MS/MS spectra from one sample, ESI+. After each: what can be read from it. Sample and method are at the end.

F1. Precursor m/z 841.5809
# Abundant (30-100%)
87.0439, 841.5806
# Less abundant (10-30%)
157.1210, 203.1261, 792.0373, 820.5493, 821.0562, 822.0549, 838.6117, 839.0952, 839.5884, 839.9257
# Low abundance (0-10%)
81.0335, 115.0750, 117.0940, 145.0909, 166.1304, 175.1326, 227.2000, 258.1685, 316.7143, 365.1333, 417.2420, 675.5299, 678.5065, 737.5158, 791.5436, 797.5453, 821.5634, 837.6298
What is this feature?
Fragments with one fitting formula: 115.0750 C6H11O2+, 87.0439 C4H7O2+, 81.0335 C5H5O+. No confident formula. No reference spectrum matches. Eluted at 552 s.

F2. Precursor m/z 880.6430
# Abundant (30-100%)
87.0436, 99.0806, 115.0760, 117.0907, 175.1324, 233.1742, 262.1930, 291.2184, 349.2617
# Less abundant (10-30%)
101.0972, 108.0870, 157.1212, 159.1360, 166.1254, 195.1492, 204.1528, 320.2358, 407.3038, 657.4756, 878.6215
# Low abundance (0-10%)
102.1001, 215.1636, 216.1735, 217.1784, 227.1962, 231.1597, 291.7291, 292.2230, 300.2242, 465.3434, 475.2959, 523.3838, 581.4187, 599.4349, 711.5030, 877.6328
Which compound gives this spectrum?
Fragments with one fitting formula: 117.0907 C6H13O2+, 99.0806 C6H11O+, 87.0436 C4H7O2+. No confident formula. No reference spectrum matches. Eluted at 558 s.

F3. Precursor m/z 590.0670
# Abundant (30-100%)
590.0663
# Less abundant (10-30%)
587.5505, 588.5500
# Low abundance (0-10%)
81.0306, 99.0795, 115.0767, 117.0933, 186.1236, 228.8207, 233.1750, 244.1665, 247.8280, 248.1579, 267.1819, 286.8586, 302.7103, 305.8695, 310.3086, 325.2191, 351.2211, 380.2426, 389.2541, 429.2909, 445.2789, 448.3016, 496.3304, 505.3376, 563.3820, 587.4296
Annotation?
Reads as inorganic or metal-containing ion. A better scan would help confirm this. Eluted at 548 s.

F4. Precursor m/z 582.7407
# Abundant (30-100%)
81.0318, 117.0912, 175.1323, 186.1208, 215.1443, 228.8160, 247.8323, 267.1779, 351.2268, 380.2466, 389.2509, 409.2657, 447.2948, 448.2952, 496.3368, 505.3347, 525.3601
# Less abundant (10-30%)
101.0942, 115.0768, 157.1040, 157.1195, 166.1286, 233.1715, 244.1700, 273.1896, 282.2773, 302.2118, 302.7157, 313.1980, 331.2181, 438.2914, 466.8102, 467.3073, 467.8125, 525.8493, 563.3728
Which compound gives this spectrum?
Fragments with one fitting formula: 117.0912 C6H13O2+. No confident formula. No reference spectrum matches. Eluted at 549 s.

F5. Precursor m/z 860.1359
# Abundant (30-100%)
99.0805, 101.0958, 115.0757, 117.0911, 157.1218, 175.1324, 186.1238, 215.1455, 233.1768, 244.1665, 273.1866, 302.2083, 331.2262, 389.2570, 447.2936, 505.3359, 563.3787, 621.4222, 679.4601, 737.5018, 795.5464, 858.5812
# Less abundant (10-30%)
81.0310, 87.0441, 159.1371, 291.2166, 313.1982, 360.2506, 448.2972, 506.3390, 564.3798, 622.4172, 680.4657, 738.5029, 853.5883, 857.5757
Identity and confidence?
Fragments with one fitting formula: 157.1218 C9H17O2+, 117.0911 C6H13O2+, 115.0757 C6H11O2+, 101.0958 C6H13O+, 99.0805 C6H11O+, 87.0441 C4H7O2+. No confident formula. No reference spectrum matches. Eluted at 550 s.

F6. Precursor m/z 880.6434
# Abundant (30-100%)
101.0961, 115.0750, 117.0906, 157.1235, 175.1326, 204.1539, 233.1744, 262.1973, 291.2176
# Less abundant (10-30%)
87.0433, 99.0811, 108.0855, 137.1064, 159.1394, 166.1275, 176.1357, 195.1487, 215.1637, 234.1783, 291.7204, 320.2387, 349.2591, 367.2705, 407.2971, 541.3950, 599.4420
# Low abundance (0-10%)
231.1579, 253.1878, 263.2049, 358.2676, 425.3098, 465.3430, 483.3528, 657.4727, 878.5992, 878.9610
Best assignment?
Fragments with one fitting formula: 117.0906 C6H13O2+, 115.0750 C6H11O2+, 101.0961 C6H13O+. No confident formula. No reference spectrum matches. Eluted at 558 s.

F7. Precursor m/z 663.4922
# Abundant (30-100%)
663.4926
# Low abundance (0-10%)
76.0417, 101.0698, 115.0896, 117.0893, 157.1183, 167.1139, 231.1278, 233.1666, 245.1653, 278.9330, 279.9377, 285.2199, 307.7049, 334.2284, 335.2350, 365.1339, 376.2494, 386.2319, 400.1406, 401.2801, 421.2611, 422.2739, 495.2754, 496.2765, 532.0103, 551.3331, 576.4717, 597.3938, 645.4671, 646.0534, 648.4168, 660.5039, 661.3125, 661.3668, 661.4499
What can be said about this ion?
Tentative composition C36H68N2NaO7+. A better scan would help confirm this. Eluted at 551 s.

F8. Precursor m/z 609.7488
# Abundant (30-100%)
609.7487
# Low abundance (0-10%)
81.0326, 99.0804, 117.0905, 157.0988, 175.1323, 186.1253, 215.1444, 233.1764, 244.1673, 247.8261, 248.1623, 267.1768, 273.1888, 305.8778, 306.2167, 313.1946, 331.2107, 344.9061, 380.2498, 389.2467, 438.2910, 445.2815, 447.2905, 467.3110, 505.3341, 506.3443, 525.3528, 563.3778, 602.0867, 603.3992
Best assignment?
Fragments with one fitting formula: 117.0905 C6H13O2+, 99.0804 C6H11O+. No confident formula. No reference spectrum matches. Eluted at 558 s.

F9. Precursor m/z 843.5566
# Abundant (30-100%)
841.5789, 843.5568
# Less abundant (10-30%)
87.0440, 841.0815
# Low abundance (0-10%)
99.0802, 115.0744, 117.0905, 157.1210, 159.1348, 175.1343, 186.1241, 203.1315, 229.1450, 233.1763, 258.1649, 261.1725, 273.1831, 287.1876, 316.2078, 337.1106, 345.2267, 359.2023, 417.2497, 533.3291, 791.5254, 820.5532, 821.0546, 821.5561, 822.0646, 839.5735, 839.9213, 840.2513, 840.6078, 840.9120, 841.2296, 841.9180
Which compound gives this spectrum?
Fragments with one fitting formula: 117.0905 C6H13O2+, 87.0440 C4H7O2+. No confident formula. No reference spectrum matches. Eluted at 551 s.

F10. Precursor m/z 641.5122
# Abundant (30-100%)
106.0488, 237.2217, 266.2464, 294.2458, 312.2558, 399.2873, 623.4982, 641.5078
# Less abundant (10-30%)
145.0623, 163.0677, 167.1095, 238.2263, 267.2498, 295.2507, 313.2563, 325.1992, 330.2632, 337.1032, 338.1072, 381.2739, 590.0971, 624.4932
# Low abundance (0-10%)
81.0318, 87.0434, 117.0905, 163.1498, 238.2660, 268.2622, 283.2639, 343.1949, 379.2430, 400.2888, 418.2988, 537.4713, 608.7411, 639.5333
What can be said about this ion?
The ion is C36H69N2O7+. A better scan would help confirm this. Eluted at 551 s.

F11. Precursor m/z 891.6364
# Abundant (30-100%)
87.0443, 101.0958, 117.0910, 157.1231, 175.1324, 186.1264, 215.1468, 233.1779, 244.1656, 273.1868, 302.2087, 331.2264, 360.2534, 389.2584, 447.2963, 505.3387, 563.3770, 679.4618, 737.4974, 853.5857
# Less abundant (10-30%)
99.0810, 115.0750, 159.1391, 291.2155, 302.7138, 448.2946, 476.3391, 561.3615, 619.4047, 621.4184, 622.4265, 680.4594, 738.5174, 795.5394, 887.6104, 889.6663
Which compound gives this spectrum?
Fragments with one fitting formula: 117.0910 C6H13O2+, 115.0750 C6H11O2+, 101.0958 C6H13O+, 87.0443 C4H7O2+. No confident formula. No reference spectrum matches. Eluted at 556 s.

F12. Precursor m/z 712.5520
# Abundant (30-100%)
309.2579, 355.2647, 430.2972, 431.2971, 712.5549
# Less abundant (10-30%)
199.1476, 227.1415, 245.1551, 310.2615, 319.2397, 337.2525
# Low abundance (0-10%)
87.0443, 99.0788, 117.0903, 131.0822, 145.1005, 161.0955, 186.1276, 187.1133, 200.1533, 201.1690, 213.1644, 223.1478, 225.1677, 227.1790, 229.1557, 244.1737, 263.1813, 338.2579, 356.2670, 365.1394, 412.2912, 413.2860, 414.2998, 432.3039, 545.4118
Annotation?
The ion is C44H74NO6+. Eluted at 555 s.

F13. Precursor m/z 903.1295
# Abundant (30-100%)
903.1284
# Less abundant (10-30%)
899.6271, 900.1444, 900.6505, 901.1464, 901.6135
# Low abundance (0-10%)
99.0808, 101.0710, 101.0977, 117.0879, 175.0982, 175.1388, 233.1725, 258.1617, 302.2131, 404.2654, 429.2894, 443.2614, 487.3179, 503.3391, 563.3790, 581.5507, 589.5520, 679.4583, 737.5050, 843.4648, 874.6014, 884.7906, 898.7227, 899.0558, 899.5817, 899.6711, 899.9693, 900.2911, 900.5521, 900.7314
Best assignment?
Fragments with one fitting formula: 101.0710 C4H9N2O+, 99.0808 C6H11O+. No confident formula. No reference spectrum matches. Eluted at 553 s.

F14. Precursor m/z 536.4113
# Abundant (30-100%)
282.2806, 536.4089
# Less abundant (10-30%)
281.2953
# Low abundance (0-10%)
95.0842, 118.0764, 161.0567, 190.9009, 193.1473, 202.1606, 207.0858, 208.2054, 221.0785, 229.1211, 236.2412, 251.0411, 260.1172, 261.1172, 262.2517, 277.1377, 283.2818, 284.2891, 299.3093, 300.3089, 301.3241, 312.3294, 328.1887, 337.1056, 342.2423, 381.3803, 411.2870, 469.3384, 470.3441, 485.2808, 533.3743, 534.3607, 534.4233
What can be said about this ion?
Tentative composition C35H54NO3+. A better scan would help confirm this. Eluted at 552 s.

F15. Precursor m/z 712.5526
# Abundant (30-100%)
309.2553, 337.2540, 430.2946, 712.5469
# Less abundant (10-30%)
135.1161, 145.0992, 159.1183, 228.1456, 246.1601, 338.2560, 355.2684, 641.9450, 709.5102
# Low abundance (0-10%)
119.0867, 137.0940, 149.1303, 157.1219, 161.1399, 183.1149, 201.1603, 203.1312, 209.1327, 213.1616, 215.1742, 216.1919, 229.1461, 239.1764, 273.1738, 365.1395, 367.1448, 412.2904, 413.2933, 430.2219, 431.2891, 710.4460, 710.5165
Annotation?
The ion is C44H74NO6+. A better scan would help confirm this. Eluted at 556 s.

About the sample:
Source: Homo sapiens
MS platform: maXis
Sample: material: feces
Project: Danone fermentation study
Accession: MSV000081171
